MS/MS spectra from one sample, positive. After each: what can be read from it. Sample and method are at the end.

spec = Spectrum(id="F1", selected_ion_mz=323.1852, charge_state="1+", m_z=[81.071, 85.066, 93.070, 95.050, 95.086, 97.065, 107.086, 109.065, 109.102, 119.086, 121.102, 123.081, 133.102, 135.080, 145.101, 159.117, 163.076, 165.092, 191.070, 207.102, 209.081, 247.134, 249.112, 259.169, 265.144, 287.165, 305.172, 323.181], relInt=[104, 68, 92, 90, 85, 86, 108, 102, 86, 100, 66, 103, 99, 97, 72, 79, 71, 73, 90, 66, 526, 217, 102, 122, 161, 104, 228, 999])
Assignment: Losses from the precursor: 2 H2O to 287.165, CH2O2 + H2O to 259.169. Low-mass fragments fit 165.092 C10H13O2+, 159.117 C12H15+, 145.101 C11H13+, 133.102 C10H13+, 123.081 C8H11O+, 121.102 C9H13+, 119.086 C9H11+, 109.102 C8H13+, 109.065 C7H9O+, 107.086 C8H11+, 97.065 C6H9O+, 95.086 C7H11+, 95.050 C6H7O+, 93.070 C7H9+, 85.066 C5H9O+, 81.071 C6H9+. RT 7.2 min.

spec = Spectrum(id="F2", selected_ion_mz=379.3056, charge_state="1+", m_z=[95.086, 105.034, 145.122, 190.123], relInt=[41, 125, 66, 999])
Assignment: Ion formula probably C20H43O6+. The call may need more than this one scan. Some main peaks are unassigned, so the spectrum may be mixed. RT 7.2 min.

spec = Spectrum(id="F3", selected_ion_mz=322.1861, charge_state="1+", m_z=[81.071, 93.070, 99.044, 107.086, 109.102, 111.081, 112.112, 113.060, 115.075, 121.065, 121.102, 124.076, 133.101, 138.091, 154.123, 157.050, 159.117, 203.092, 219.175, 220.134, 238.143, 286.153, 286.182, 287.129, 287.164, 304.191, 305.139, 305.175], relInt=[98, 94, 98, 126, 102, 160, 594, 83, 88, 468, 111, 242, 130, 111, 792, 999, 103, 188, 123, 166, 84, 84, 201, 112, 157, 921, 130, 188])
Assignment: Ion formula probably C14H28NO7+. A better scan would help confirm this. RT 7.0 min.
Fragment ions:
220.134 C13H18NO2+ loss of CH10O5
203.092 C9H15O5+ loss of C5H13NO2
159.117 C12H15+ loss of C2H13NO7
157.050 C7H9O4+ loss of C7H19NO3
154.123 C9H16NO+ loss of C5H12O6
133.101 C10H13+ loss of C4H15NO7
121.102 C9H13+
121.065 C8H9O+
115.075 C6H11O2+
113.060 C6H9O2+
111.081 C7H11O+
109.102 C8H13+
107.086 C8H11+
99.044 C5H7O2+
93.070 C7H9+
81.071 C6H9+

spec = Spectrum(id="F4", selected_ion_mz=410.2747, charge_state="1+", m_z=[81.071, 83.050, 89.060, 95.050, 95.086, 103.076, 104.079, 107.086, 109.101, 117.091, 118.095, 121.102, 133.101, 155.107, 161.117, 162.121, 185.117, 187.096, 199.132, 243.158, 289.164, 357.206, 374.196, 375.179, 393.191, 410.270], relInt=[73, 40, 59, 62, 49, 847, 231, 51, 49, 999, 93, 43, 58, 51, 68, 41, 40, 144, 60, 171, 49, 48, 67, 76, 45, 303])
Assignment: Formula candidates: C19H40NO8+ 0.55. Assuming C19H40NO8+: assigned ions: 187.096 C9H15O4+, 185.117 C10H17O3+, 161.117 C8H17O3+, 155.107 C9H15O2+, 133.101 C10H13+, 121.102 C9H13+, 117.091 C6H13O2+, 109.101 C8H13+, 107.086 C8H11+, 103.076 C5H11O2+, 95.086 C7H11+, 95.050 C6H7O+, 89.060 C4H9O2+, 83.050 C5H7O+, 81.071 C6H9+. RT 7.5 min.

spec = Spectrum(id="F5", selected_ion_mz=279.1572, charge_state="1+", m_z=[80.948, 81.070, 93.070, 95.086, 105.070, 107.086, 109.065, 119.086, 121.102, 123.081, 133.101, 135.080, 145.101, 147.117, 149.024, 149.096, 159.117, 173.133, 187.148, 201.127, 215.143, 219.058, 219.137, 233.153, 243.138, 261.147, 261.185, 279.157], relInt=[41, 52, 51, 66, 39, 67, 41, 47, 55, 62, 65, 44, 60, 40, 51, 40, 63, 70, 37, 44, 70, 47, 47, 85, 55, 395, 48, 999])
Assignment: Ion formula probably C14H24NaO4+. A better scan would help confirm this. RT 7.4 min.
Fragment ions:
279.157 C14H24NaO4+ (precursor)
261.147 C14H22NaO3+ loss of H2O
219.137 C12H20NaO2+ loss of C2H4O2
187.148 C14H19+ loss of H5NaO4
173.133 C13H17+ loss of CH7NaO4
159.117 C12H15+ loss of C2H9NaO4
149.096 C10H13O+ loss of C4H11NaO3
147.117 C11H15+ loss of C3H9NaO4
145.101 C11H13+ loss of C3H11NaO4
135.080 C9H11O+ loss of C5H13NaO3
133.101 C10H13+ loss of C4H11NaO4
123.081 C8H11O+ loss of C6H13NaO3
121.102 C9H13+ loss of C5H11NaO4
119.086 C9H11+ loss of C5H13NaO4
109.065 C7H9O+ loss of C7H15NaO3
107.086 C8H11+ loss of C6H13NaO4
105.070 C8H9+ loss of C6H15NaO4
95.086 C7H11+ loss of C7H13NaO4
93.070 C7H9+ loss of C7H15NaO4
81.070 C6H9+ loss of C8H15NaO4

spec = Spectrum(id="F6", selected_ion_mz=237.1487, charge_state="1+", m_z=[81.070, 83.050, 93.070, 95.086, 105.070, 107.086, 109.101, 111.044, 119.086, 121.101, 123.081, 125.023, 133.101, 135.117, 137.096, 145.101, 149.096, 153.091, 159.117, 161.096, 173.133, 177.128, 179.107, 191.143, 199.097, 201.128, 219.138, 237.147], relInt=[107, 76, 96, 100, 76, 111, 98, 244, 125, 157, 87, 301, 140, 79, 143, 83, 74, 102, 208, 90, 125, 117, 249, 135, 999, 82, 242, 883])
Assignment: Losses from the precursor: H2O to 219.138, CH2O2 to 191.143, C2H4O2 to 177.128, CH2O2 + H2O to 173.133. Low-mass fragments fit 173.133 C13H17+, 159.117 C12H15+, 149.096 C10H13O+, 145.101 C11H13+, 135.117 C10H15+, 133.101 C10H13+, 125.023 C6H5O3+, 123.081 C8H11O+, 121.101 C9H13+, 119.086 C9H11+, 111.044 C6H7O2+, 109.101 C8H13+, 107.086 C8H11+, 105.070 C8H9+, 95.086 C7H11+, 93.070 C7H9+, 83.050 C5H7O+, 81.070 C6H9+. RT 7.2 min.

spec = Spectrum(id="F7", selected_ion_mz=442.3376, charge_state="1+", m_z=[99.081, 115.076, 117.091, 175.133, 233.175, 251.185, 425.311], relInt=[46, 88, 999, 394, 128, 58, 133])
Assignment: [M+NH4]+ of C21H44O8, probably PPG (7), CC(O)COC(C)COC(C)COC(C)COC(C)COC(C)COC(C)CO. Class: Organooxygen compounds. RT 7.0 min.
Fragment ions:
251.185 C12H27O5+ loss of C9H21NO3
233.175 C12H25O4+
175.133 C9H19O3+
117.091 C6H13O2+
115.076 C6H11O2+
99.081 C6H11O+
Chance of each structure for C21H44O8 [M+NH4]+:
PPG (7), CC(O)COC(C)COC(C)COC(C)COC(C)COC(C)COC(C)CO 0.76
CC(O)COCC(C)OCC(C)OCC(C)OCC(C)OCC(C)OCC(C)O 0.04
not listed 0.20

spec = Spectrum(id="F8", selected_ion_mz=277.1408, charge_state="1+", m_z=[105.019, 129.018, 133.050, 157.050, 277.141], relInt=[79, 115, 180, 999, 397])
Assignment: Likely formula C14H22O4 ([M+Na]+, ion C14H22NaO4+). A better scan would help confirm this. RT 7.1 min.
Fragment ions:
277.141 C14H22NaO4+ (precursor)
157.050 C7H9O4+ loss of C7H13Na
133.050 C5H9O4+ loss of C9H13Na
129.018 C5H5O4+ loss of C9H17Na
105.019 C3H5O4+ loss of C11H17Na

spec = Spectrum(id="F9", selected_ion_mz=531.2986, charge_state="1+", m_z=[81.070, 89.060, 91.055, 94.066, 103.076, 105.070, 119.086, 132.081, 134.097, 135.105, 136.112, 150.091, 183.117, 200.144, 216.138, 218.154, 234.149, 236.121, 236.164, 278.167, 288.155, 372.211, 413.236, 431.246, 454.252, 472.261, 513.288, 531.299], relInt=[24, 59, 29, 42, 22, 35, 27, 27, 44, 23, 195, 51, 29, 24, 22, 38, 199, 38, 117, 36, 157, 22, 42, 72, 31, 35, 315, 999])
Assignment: Losses from the precursor: H2O to 513.288. Low-mass fragments fit 136.112 C9H14N+, 134.097 C9H12N+, 132.081 C9H10N+, 119.086 C9H11+, 105.070 C8H9+, 103.076 C5H11O2+, 94.066 C6H8N+, 91.055 C7H7+, 89.060 C4H9O2+, 81.070 C6H9+. Often a marker: 89.060 (polyethylene glycol unit); isomers are possible. RT 7.3 min.

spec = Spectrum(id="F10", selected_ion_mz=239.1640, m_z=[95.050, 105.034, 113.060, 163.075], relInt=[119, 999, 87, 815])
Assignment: Likely formula C14H22O3 ([M+H]+, ion C14H23O3+). RT 7.6 min.
Fragment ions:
113.060 C6H9O2+ loss of C8H14O
105.034 C7H5O+ loss of C7H18O2
95.050 C6H7O+ loss of C8H16O2

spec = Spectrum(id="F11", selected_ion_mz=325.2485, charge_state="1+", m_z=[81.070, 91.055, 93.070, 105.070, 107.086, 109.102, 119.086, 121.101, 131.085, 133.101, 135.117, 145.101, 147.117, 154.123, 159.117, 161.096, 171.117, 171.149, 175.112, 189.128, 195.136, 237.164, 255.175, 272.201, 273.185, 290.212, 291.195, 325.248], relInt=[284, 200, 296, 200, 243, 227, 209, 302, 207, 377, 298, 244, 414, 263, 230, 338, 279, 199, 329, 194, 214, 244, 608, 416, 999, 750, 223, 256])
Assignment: Ion formula probably C18H33N2O3+. The call may need more than this one scan. RT 7.0 min.
Fragment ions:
325.248 C18H33N2O3+ (precursor)
290.212 C18H28NO2+ loss of H2O + NH3
272.201 C18H26NO+ loss of 2 H2O + NH3
175.112 C12H15O+ loss of C6H18N2O2
171.149 C9H19N2O+ loss of C9H14O2
171.117 C13H15+ loss of C5H18N2O3
161.096 C11H13O+ loss of C7H20N2O2
159.117 C12H15+ loss of C6H18N2O3
154.123 C9H16NO+ loss of C9H17NO2
147.117 C11H15+ loss of C7H18N2O3
145.101 C11H13+ loss of C7H20N2O3
135.117 C10H15+ loss of C8H18N2O3
133.101 C10H13+ loss of C8H20N2O3
131.085 C10H11+ loss of C8H22N2O3
121.101 C9H13+
119.086 C9H11+
109.102 C8H13+
107.086 C8H11+
105.070 C8H9+
93.070 C7H9+
91.055 C7H7+
81.070 C6H9+

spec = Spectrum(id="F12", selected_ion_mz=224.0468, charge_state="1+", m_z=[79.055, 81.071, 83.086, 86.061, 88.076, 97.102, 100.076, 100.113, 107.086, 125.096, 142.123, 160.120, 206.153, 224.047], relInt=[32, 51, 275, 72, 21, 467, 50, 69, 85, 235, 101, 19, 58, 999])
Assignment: Low-mass fragments fit 107.086 C8H11+, 86.061 C4H8NO+, 81.071 C6H9+, 79.055 C6H7+. RT 7.0 min.

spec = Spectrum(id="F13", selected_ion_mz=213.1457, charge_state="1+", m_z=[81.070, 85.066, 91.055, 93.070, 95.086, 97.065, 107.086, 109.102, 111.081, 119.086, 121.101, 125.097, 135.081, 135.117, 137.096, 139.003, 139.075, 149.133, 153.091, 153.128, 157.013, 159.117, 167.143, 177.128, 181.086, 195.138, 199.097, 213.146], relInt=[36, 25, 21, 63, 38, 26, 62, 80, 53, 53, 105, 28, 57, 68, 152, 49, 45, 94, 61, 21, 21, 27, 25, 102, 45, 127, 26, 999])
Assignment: Low-mass fragments fit 137.096 C9H13O+. RT 7.0 min.

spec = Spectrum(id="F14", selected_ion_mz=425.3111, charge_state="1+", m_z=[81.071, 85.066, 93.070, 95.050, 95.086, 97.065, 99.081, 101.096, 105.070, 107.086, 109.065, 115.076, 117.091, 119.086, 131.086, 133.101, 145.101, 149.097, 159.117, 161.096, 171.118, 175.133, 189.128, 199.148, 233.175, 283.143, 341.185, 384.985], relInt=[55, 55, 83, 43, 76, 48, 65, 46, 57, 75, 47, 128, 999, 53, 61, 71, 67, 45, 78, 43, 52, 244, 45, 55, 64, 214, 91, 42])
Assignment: [M+H]+ of C21H44O8; probably PPG (7), CC(O)COC(C)COC(C)COC(C)COC(C)COC(C)COC(C)CO or a near isomer. Class: Organooxygen compounds. RT 7.2 min.
Fragment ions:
233.175 C12H25O4+ loss of C9H20O4
199.148 C15H19+
189.128 C13H17O+
175.133 C9H19O3+
171.118 C13H15+
161.096 C11H13O+
159.117 C12H15+
149.097 C10H13O+
145.101 C11H13+
133.101 C10H13+
131.086 C10H11+
119.086 C9H11+
117.091 C6H13O2+
115.076 C6H11O2+
109.065 C7H9O+
107.086 C8H11+
105.070 C8H9+
101.096 C6H13O+
99.081 C6H11O+
97.065 C6H9O+
95.086 C7H11+
95.050 C6H7O+
93.070 C7H9+
85.066 C5H9O+
81.071 C6H9+
Chance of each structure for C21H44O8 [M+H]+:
PPG (7), CC(O)COC(C)COC(C)COC(C)COC(C)COC(C)COC(C)CO 0.29
CC(O)COCC(C)OCC(C)OCC(C)OCC(C)OCC(C)OCC(C)O 0.05
OCCCOCCCOCCCOCCCOCCCOCCCOCCCO 0.04
not listed 0.62

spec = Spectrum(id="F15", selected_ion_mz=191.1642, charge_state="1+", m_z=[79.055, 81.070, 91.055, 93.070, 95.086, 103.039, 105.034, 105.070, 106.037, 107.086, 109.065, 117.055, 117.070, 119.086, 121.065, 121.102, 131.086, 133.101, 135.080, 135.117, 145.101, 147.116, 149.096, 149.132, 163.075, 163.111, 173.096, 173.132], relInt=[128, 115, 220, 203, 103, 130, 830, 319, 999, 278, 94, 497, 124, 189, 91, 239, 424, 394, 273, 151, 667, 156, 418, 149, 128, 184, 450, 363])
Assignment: Ion formula probably C10H23O3+. The call may need more than this one scan. RT 7.1 min.

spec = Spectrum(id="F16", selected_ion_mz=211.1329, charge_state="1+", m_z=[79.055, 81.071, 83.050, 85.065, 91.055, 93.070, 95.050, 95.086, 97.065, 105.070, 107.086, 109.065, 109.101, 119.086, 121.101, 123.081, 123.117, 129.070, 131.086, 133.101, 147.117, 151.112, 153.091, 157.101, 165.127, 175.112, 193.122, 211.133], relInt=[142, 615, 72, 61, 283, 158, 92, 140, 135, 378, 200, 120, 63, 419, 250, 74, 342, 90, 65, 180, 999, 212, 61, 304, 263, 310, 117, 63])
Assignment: A weak lead: FA 12:2;O2, C12H20O4, [M+H-H2O]+. RT 6.9 min.
Fragment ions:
211.133 C12H19O3+ (precursor)
193.122 C12H17O2+ loss of H2O
175.112 C12H15O+ loss of 2 H2O
165.127 C11H17O+ loss of CH2O2
157.101 C12H13+ loss of 3 H2O
153.091 C9H13O2+ loss of C3H6O
151.112 C10H15O+ loss of C2H4O2
147.117 C11H15+ loss of CH2O2 + H2O
133.101 C10H13+ loss of C2H6O3
131.086 C10H11+ loss of C2H8O3
129.070 C10H9+ loss of C2H10O3
123.117 C9H15+ loss of C3H4O3
123.081 C8H11O+ loss of C4H8O2
121.101 C9H13+ loss of C3H6O3
119.086 C9H11+ loss of C3H8O3
109.101 C8H13+ loss of C4H6O3
109.065 C7H9O+ loss of C5H10O2
107.086 C8H11+ loss of C4H8O3
105.070 C8H9+ loss of C4H10O3
97.065 C6H9O+ loss of C6H10O2
95.086 C7H11+ loss of C5H8O3
95.050 C6H7O+ loss of C6H12O2
93.070 C7H9+ loss of C5H10O3
91.055 C7H7+ loss of C5H12O3
85.065 C5H9O+ loss of C7H10O2
83.050 C5H7O+ loss of C7H12O2
81.071 C6H9+ loss of C6H10O3
79.055 C6H7+ loss of C6H12O3

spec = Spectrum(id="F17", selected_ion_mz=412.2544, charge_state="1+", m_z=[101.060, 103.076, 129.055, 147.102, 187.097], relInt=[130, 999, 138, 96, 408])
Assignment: Ion formula probably C18H38NO9+. RT 6.9 min.
Fragment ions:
187.097 C9H15O4+
147.102 C7H15O3+
129.055 C6H9O3+
103.076 C5H11O2+
101.060 C5H9O2+

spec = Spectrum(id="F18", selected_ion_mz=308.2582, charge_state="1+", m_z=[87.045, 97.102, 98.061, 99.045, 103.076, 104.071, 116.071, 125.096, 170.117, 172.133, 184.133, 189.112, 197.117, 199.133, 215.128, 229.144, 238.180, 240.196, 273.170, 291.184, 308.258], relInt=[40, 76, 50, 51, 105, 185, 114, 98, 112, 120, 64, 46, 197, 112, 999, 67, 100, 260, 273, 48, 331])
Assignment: The ion is C19H34NO2+. A better scan would help confirm this. Some main peaks are unassigned, so the spectrum may be mixed. RT 7.0 min.

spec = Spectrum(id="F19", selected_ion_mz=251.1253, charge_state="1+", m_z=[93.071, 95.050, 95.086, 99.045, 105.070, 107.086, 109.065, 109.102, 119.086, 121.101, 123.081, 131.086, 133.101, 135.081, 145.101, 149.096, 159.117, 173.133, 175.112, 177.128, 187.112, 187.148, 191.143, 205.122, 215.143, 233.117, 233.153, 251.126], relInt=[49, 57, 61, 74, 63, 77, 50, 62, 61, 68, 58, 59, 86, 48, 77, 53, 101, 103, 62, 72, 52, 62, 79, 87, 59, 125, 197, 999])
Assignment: Likely formula C12H20O4 ([M+Na]+, ion C12H20NaO4+). RT 7.1 min.
Fragment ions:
251.126 C12H20NaO4+ (precursor)
177.128 C12H17O+ loss of H3NaO3
175.112 C12H15O+ loss of H5NaO3
159.117 C12H15+ loss of H5NaO4
149.096 C10H13O+ loss of C2H7NaO3
145.101 C11H13+ loss of CH7NaO4
135.081 C9H11O+ loss of C3H9NaO3
133.101 C10H13+ loss of C2H7NaO4
131.086 C10H11+ loss of C2H9NaO4
123.081 C8H11O+ loss of C4H9NaO3
121.101 C9H13+ loss of C3H7NaO4
119.086 C9H11+ loss of C3H9NaO4
109.102 C8H13+ loss of C4H7NaO4
109.065 C7H9O+ loss of C5H11NaO3
107.086 C8H11+ loss of C4H9NaO4
105.070 C8H9+ loss of C4H11NaO4
99.045 C5H7O2+ loss of C7H13NaO2
95.086 C7H11+ loss of C5H9NaO4
95.050 C6H7O+ loss of C6H13NaO3
93.071 C7H9+ loss of C5H11NaO4

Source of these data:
Source given for the study: environmental samples
Mass spectrometer: Q Exactive
Preparation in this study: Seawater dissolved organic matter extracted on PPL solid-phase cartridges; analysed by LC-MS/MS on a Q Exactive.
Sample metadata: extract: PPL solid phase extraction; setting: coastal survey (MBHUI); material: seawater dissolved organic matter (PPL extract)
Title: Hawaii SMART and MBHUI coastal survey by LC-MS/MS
Tags: DOM, Hawaii, Non-targeted LC-MS/MS
